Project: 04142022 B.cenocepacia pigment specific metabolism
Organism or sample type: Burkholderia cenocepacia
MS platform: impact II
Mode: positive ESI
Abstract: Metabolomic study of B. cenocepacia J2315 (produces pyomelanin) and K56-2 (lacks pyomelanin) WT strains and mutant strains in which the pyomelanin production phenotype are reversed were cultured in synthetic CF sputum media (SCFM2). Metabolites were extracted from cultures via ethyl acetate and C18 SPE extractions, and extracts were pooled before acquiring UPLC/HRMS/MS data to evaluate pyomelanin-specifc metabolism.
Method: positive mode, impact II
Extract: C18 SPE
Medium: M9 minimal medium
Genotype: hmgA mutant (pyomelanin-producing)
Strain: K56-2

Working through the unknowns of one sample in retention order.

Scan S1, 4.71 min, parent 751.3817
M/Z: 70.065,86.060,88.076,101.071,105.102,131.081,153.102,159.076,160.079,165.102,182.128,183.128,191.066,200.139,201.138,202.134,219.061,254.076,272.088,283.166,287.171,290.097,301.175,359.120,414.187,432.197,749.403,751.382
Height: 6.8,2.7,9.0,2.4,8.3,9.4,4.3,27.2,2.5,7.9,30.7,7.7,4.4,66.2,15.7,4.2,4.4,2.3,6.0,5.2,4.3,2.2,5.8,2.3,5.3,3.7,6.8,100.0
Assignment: Low-mass fragments fit 159.076 C6H11N2O3+, 131.081 C5H11N2O2+, 105.102 C4H13N2O+, 88.076 C4H10NO+, 70.065 C4H8N+.

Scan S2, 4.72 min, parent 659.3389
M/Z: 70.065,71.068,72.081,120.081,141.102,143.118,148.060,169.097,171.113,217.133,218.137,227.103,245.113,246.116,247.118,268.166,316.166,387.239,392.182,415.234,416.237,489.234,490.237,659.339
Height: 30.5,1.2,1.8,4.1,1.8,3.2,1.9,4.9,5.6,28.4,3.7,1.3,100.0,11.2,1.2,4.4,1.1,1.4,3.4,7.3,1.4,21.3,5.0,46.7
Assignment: Likely CC(NC(=O)C(N)C(C)C)C(=O)N1CCCC1C(=O)NC(Cc1ccccc1)C(=O)N1CCCC1C(=O)NC(CCC(=O)O)C(=O)O or a close isomer (C32H46N6O9, [M+H]+). Likely class: Carboxylic acids and derivatives.
Possible structures for C32H46N6O9 [M+H]+ (probability): CC(NC(=O)C(N)C(C)C)C(=O)N1CCCC1C(=O)NC(Cc1ccccc1)C(=O)N1CCCC1C(=O)NC(CCC(=O)O)C(=O)O, p=79%; none of these, p=21%
Annotated peaks: 70.065 = C4H8N+; 120.081 = C8H10N+; 169.097 = C8H13N2O2+; 171.113 = C8H15N2O2+; 217.133 = C13H17N2O+; 268.166 = C13H22N3O3+; 489.234 = C24H33N4O7+ (loss of C8H14N2O2); 659.339 = C32H47N6O9+ (precursor)

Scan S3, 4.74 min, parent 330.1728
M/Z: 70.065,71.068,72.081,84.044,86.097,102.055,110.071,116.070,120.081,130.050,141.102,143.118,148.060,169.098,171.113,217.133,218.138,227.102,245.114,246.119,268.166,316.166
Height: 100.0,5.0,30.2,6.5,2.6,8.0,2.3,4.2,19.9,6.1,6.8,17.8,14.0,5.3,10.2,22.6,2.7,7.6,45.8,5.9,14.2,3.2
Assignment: Low-mass fragments fit 143.118 C7H15N2O+, 130.050 C5H8NO3+, 120.081 C8H10N+, 102.055 C4H8NO2+, 84.044 C4H6NO+, 72.081 C4H10N+, 70.065 C4H8N+. Often a marker: 120.081 (phenylalanine immonium), 70.065 (proline immonium); isomers are possible.

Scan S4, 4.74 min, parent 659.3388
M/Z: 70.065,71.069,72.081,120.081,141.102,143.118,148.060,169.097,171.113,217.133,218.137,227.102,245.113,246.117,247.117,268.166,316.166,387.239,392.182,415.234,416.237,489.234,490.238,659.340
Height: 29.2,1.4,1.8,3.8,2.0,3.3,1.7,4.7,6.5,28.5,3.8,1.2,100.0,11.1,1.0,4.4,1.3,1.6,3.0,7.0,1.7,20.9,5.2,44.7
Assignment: Likely CC(NC(=O)C(N)C(C)C)C(=O)N1CCCC1C(=O)NC(Cc1ccccc1)C(=O)N1CCCC1C(=O)NC(CCC(=O)O)C(=O)O or a close isomer (C32H46N6O9, [M+H]+). Likely class: Carboxylic acids and derivatives.
Possible structures for C32H46N6O9 [M+H]+ (probability): CC(NC(=O)C(N)C(C)C)C(=O)N1CCCC1C(=O)NC(Cc1ccccc1)C(=O)N1CCCC1C(=O)NC(CCC(=O)O)C(=O)O, p=79%; none of these, p=21%
Annotated peaks: 70.065 = C4H8N+; 169.097 = C8H13N2O2+; 171.113 = C8H15N2O2+; 217.133 = C13H17N2O+; 268.166 = C13H22N3O3+; 489.234 = C24H33N4O7+ (loss of C8H14N2O2); 659.340 = C32H47N6O9+ (precursor)

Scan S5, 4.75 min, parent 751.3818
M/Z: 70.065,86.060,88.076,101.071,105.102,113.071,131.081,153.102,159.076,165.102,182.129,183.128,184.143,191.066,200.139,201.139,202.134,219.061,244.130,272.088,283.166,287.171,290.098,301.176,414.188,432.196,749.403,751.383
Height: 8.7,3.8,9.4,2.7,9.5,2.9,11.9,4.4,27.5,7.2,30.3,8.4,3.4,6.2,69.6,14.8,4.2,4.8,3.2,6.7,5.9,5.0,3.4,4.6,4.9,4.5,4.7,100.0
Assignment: Low-mass fragments fit 165.102 C9H13N2O+, 159.076 C6H11N2O3+, 153.102 C8H13N2O+, 131.081 C5H11N2O2+, 105.102 C4H13N2O+, 88.076 C4H10NO+, 86.060 C4H8NO+, 70.065 C4H8N+.

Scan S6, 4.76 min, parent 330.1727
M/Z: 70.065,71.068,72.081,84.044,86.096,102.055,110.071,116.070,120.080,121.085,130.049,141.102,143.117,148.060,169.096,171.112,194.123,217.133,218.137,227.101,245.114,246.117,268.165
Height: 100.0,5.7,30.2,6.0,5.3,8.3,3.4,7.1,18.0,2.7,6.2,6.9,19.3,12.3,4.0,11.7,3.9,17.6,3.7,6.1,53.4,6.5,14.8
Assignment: Low-mass fragments fit 141.102 C7H13N2O+, 130.049 C5H8NO3+, 120.080 C8H10N+, 116.070 C5H10NO2+, 102.055 C4H8NO2+, 86.096 C5H12N+, 84.044 C4H6NO+, 72.081 C4H10N+, 70.065 C4H8N+. Often a marker: 120.080 (phenylalanine immonium), 70.065 (proline immonium); isomers are possible.

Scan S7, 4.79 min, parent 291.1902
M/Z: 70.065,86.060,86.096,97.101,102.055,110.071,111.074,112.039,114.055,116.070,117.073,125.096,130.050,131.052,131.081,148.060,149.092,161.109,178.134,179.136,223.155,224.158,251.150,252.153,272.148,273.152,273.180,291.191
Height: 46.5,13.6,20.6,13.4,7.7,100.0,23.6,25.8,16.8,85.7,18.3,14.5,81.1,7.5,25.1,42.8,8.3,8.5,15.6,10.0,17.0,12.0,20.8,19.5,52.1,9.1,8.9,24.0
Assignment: Low-mass fragments fit 149.092 C5H13N2O3+, 131.081 C5H11N2O2+, 130.050 C5H8NO3+, 116.070 C5H10NO2+, 114.055 C5H8NO2+, 110.071 C5H8N3+, 102.055 C4H8NO2+, 97.101 C7H13+, 86.096 C5H12N+, 86.060 C4H8NO+, 70.065 C4H8N+. Often a marker: 110.071 (histidine immonium), 86.096 (leucine or isoleucine immonium), 70.065 (proline immonium); isomers are possible.

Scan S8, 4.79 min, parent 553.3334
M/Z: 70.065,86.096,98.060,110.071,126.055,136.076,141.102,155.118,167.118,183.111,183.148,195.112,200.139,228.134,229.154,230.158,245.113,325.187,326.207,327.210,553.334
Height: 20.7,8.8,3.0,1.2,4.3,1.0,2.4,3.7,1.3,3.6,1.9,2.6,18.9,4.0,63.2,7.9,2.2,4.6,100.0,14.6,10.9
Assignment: Tentatively CCC(C)C(NC(=O)C(N)CC(N)=O)C(=O)N1CCCC1C(=O)N1CCCC1C(=O)NC(CC(C)C)C(=O)O or a related isomer (C26H44N6O7, [M+H]+). Likely class: Polypeptides.
Possible structures for C26H44N6O7 [M+H]+ (probability): CCC(C)C(NC(=O)C(N)CC(N)=O)C(=O)N1CCCC1C(=O)N1CCCC1C(=O)NC(CC(C)C)C(=O)O, p=30%; CCC(C)C(NC(=O)C1CCCN1C(=O)C1CCCN1C(=O)C(NC(=O)C(N)CC(N)=O)C(C)CC)C(=O)O (in silico), p=10%; none of these, p=60%
Annotated peaks: 70.065 = C4H8N+; 86.096 = C5H12N+; 126.055 = C6H8NO2+; 200.139 = C9H18N3O2+; 228.134 = C10H18N3O3+; 229.154 = C11H21N2O3+; 325.187 = C15H25N4O4+; 326.207 = C16H28N3O4+; 553.334 = C26H45N6O7+ (precursor)

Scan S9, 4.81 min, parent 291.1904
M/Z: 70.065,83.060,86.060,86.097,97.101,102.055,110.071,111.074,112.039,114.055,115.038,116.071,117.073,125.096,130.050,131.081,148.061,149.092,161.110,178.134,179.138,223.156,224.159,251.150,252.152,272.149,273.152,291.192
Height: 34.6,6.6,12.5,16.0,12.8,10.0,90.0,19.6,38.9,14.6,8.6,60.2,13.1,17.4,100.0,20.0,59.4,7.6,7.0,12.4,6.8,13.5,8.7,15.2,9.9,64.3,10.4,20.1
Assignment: Low-mass fragments fit 149.092 C5H13N2O3+, 131.081 C5H11N2O2+, 130.050 C5H8NO3+, 125.096 C8H13O+, 116.071 C5H10NO2+, 115.038 C5H7O3+, 114.055 C5H8NO2+, 102.055 C4H8NO2+, 97.101 C7H13+, 86.097 C5H12N+, 86.060 C4H8NO+, 83.060 C4H7N2+, 70.065 C4H8N+. Often a marker: 86.097 (leucine or isoleucine immonium), 70.065 (proline immonium); isomers are possible.

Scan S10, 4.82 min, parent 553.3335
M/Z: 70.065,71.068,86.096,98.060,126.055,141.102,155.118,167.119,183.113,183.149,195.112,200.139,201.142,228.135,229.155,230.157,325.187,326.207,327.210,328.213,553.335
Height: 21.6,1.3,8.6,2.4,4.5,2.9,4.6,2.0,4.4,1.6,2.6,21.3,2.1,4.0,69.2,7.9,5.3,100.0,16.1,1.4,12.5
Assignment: Tentatively CCC(C)C(NC(=O)C(N)CC(N)=O)C(=O)N1CCCC1C(=O)N1CCCC1C(=O)NC(CC(C)C)C(=O)O or a related isomer (C26H44N6O7, [M+H]+). Likely class: Polypeptides.
Possible structures for C26H44N6O7 [M+H]+ (probability): CCC(C)C(NC(=O)C(N)CC(N)=O)C(=O)N1CCCC1C(=O)N1CCCC1C(=O)NC(CC(C)C)C(=O)O, p=30%; CCC(C)C(NC(=O)C1CCCN1C(=O)C1CCCN1C(=O)C(NC(=O)C(N)CC(N)=O)C(C)CC)C(=O)O (in silico), p=10%; none of these, p=60%
Annotated peaks: 70.065 = C4H8N+; 86.096 = C5H12N+; 126.055 = C6H8NO2+; 155.118 = C8H15N2O+; 183.113 = C9H15N2O2+; 200.139 = C9H18N3O2+; 228.135 = C10H18N3O3+; 229.155 = C11H21N2O3+; 325.187 = C15H25N4O4+; 326.207 = C16H28N3O4+; 553.335 = C26H45N6O7+ (precursor)

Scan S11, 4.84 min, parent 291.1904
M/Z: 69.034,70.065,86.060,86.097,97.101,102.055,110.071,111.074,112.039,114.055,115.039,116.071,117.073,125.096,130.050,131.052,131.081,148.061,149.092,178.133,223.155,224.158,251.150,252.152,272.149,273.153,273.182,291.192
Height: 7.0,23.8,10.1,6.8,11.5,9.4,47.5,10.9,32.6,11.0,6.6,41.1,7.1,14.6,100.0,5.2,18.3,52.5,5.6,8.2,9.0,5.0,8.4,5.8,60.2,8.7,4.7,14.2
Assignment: Low-mass fragments fit 149.092 C5H13N2O3+, 131.081 C5H11N2O2+, 130.050 C5H8NO3+, 125.096 C8H13O+, 116.071 C5H10NO2+, 115.039 C5H7O3+, 114.055 C5H8NO2+, 102.055 C4H8NO2+, 97.101 C7H13+, 86.097 C5H12N+, 86.060 C4H8NO+, 70.065 C4H8N+, 69.034 C4H5O+. Often a marker: 70.065 (proline immonium); isomers are possible.

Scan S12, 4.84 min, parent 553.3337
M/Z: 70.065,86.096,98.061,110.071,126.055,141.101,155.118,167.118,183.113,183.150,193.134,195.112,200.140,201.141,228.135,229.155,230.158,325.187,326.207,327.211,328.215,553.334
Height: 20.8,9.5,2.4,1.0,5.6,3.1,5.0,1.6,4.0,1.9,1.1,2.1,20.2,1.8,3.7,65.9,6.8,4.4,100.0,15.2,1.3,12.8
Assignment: Tentatively CCC(C)C(NC(=O)C(N)CC(N)=O)C(=O)N1CCCC1C(=O)N1CCCC1C(=O)NC(CC(C)C)C(=O)O or a related isomer (C26H44N6O7, [M+H]+). Likely class: Polypeptides.
Possible structures for C26H44N6O7 [M+H]+ (probability): CCC(C)C(NC(=O)C(N)CC(N)=O)C(=O)N1CCCC1C(=O)N1CCCC1C(=O)NC(CC(C)C)C(=O)O, p=30%; CCC(C)C(NC(=O)C1CCCN1C(=O)C1CCCN1C(=O)C(NC(=O)C(N)CC(N)=O)C(C)CC)C(=O)O (in silico), p=10%; none of these, p=60%
Annotated peaks: 70.065 = C4H8N+; 86.096 = C5H12N+; 126.055 = C6H8NO2+; 155.118 = C8H15N2O+; 183.113 = C9H15N2O2+; 200.140 = C9H18N3O2+; 229.155 = C11H21N2O3+; 325.187 = C15H25N4O4+; 326.207 = C16H28N3O4+; 553.334 = C26H45N6O7+ (precursor)

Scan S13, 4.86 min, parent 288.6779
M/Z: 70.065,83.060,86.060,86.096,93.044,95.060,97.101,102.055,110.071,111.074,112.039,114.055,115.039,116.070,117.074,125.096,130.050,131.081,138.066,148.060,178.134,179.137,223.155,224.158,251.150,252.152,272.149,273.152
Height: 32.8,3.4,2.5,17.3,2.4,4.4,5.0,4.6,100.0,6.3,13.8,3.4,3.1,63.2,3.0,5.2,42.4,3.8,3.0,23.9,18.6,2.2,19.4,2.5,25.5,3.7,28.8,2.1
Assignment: Low-mass fragments fit 86.096 C5H12N+, 70.065 C4H8N+. Often a marker: 86.096 (leucine or isoleucine immonium), 70.065 (proline immonium); isomers are possible.

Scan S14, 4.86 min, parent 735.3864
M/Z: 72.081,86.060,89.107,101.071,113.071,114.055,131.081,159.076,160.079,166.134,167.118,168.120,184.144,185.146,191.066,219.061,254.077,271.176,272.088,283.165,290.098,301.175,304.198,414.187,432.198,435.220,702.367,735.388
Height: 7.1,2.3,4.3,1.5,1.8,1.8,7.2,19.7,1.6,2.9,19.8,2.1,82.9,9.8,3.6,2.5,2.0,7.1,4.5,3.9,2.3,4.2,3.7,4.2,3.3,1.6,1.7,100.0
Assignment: Tentative composition C30H55N8O13+.
Annotated peaks: 72.081 = C4H10N+; 89.107 = C4H13N2+; 131.081 = C5H11N2O2+; 159.076 = C6H11N2O3+; 167.118 = C9H15N2O+; 184.144 = C9H18N3O+; 191.066 = C6H11N2O5+; 271.176 = C12H23N4O3+; 304.198 = C12H26N5O4+; 414.187 = C18H28N3O8+; 432.198 = C18H30N3O9+; 735.388 = C30H55N8O13+ (precursor)

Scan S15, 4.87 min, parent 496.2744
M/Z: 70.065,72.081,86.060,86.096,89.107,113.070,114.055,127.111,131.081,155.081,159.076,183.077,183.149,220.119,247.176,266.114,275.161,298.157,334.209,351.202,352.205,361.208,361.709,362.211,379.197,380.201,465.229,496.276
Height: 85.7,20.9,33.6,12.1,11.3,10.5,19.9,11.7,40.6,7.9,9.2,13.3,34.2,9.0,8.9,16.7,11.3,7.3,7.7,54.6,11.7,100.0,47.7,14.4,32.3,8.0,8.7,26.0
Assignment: Likely formula C23H37N5O7 ([M+H]+, ion C23H38N5O7+). A better scan would help confirm this.
Possible structures for C23H37N5O7 [M+H]+ (probability): CCC(C)C(NC(=O)C1CCCN1C(=O)CNC(=O)C1CCC(=O)N1)C(=O)NC(C(=O)O)C(C)C (in silico), p=6%; CC(C)CC(NC(=O)C1CCCN1C(=O)CNC(=O)C1CCC(=O)N1)C(=O)NC(C(=O)O)C(C)C (in silico), p=4%; none of these, p=90%
Annotated peaks: 70.065 = C4H8N+; 72.081 = C4H10N+; 86.060 = C4H8NO+; 86.096 = C5H12N+; 89.107 = C4H13N2+; 113.070 = C5H9N2O+; 114.055 = C5H8NO2+; 127.111 = C8H15O+; 131.081 = C5H11N2O2+; 155.081 = C7H11N2O2+; 159.076 = C6H11N2O3+; 183.077 = C8H11N2O3+; 183.149 = C10H19N2O+; 220.119 = C10H14N5O+; 247.176 = C10H23N4O3+; 275.161 = C15H21N3O2+•; 334.209 = C13H28N5O5+ (loss of C10H10O2); 351.202 = C17H27N4O4+ (loss of C6H11NO3); 361.208 = C15H29N4O6+ (loss of C8H9NO); 379.197 = C18H27N4O5+ (loss of C5H11NO2); 496.276 = C23H38N5O7+ (precursor)

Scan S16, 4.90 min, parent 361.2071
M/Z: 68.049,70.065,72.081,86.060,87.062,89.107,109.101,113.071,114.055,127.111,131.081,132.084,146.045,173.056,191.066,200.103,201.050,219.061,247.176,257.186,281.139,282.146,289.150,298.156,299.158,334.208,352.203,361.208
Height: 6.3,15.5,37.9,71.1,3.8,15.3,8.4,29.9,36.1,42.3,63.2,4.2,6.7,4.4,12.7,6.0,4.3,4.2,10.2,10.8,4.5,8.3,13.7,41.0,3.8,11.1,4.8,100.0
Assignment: Tentative composition C15H29N4O6+. This spectrum alone may not be enough to confirm it.
Possible structures for C15H28N4O6 [M+H]+ (probability): Ile-Gln-Thr, CCC(C)C(N)C(=O)NC(CCC(N)=O)C(=O)NC(C(=O)O)C(C)O, p=17%; Leu-Gln-Thr, CC(C)CC(N)C(=O)NC(CCC(N)=O)C(=O)NC(C(=O)O)C(C)O, p=5%; none of these, p=78%
Annotated peaks: 68.049 = C4H6N+; 70.065 = C4H8N+; 72.081 = C4H10N+; 86.060 = C4H8NO+; 89.107 = C4H13N2+; 109.101 = C8H13+; 113.071 = C5H9N2O+; 114.055 = C5H8NO2+; 127.111 = C8H15O+; 131.081 = C5H11N2O2+; 146.045 = C5H8NO4+; 173.056 = C6H9N2O4+ (loss of C9H20N2O2); 191.066 = C6H11N2O5+ (loss of C9H18N2O); 200.103 = C8H14N3O3+ (loss of C7H15NO3); 201.050 = C7H9N2O5+ (loss of C8H20N2O); 219.061 = C7H11N2O6+ (loss of C8H18N2); 247.176 = C10H23N4O3+ (loss of C5H6O3); 257.186 = C13H25N2O3+ (loss of C2H4N2O3); 289.150 = C11H21N4O5+ (loss of C4H8O); 361.208 = C15H29N4O6+ (precursor)

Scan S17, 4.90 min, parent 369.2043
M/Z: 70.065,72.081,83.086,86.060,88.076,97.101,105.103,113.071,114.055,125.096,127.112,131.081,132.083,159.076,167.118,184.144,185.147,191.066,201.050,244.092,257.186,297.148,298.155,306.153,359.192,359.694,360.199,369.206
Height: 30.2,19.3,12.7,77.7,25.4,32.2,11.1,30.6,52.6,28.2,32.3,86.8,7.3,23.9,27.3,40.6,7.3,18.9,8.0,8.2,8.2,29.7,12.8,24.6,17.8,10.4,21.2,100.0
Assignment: Low-mass fragments fit 167.118 C9H15N2O+, 159.076 C6H11N2O3+, 131.081 C5H11N2O2+, 127.112 C8H15O+, 114.055 C5H8NO2+, 113.071 C5H9N2O+, 105.103 C4H13N2O+, 97.101 C7H13+, 88.076 C4H10NO+, 86.060 C4H8NO+, 83.086 C6H11+, 72.081 C4H10N+, 70.065 C4H8N+. Often a marker: 70.065 (proline immonium); isomers are possible.

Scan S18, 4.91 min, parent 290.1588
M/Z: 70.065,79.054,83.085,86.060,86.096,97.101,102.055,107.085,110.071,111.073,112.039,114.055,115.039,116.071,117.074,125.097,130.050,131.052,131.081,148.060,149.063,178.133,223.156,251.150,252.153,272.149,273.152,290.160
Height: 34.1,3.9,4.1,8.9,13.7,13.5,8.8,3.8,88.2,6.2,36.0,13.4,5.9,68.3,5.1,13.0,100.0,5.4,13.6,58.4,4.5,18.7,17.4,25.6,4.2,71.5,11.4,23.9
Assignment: Likely formula C13H23NO6 ([M+H]+, ion C13H24NO6+). Likely class: Carboxylic acids and derivatives.
Possible structures for C13H23NO6 [M+H]+ (probability): 2-(3-hydroxyoctanoylamino)pentanedioic acid, CCCCCC(O)CC(=O)NC(CCC(=O)O)C(=O)O (in silico), p=15%; O=C(O)CCC(NC(=O)CCCCCCCO)C(=O)O (in silico), p=3%; none of these, p=82%
Annotated peaks: 70.065 = C4H8N+; 83.085 = C6H11+; 86.060 = C4H8NO+; 86.096 = C5H12N+; 97.101 = C7H13+ (loss of C6H11NO6); 102.055 = C4H8NO2+ (loss of C9H16O4); 112.039 = C5H6NO2+ (loss of C8H18O4); 114.055 = C5H8NO2+ (loss of C8H16O4); 115.039 = C5H7O3+ (loss of C8H17NO3); 116.071 = C5H10NO2+ (loss of C8H14O4); 125.097 = C8H13O+ (loss of C5H11NO5); 130.050 = C5H8NO3+ (loss of C8H16O3); 148.060 = C5H10NO4+ (loss of C8H14O2); 272.149 = C13H22NO5+ (loss of H2O); 290.160 = C13H24NO6+ (precursor)

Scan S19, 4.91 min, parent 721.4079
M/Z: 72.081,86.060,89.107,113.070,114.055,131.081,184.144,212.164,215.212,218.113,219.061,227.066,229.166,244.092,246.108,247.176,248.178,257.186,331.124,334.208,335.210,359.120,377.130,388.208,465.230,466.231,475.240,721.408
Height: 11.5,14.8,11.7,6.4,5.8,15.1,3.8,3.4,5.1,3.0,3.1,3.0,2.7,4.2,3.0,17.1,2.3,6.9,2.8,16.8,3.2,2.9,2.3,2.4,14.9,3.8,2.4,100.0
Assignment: Tentative composition C30H57N8O12+.
Annotated peaks: 72.081 = C4H10N+; 86.060 = C4H8NO+; 89.107 = C4H13N2+; 113.070 = C5H9N2O+; 114.055 = C5H8NO2+; 131.081 = C5H11N2O2+; 184.144 = C9H18N3O+; 212.164 = C12H22NO2+; 215.212 = C12H27N2O+; 218.113 = C8H16N3O4+; 219.061 = C7H11N2O6+; 227.066 = C9H11N2O5+; 229.166 = C10H21N4O2+; 244.092 = C9H14N3O5+; 247.176 = C10H23N4O3+; 257.186 = C13H25N2O3+; 334.208 = C13H28N5O5+; 475.240 = C20H35N4O9+; 721.408 = C30H57N8O12+ (precursor)
